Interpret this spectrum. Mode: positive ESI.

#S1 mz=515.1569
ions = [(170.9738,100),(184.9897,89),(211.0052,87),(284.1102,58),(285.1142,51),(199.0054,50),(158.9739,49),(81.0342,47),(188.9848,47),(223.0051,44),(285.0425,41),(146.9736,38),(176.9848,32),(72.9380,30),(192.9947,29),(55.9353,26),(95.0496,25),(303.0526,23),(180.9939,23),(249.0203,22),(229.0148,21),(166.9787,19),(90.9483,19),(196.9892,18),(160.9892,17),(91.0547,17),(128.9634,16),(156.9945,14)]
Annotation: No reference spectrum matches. Formula: undetermined. Fragments with one fitting formula: 95.0496 C6H7O+, 91.0547 C7H7+, 81.0342 C5H5O+. Elutes at 0.5 min.

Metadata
Organism or sample type: Solanum tuberosum
Mass spectrometer: Orbitrap
Extract: methanol with 1% acetic acid
Material: tuber skin (periderm)
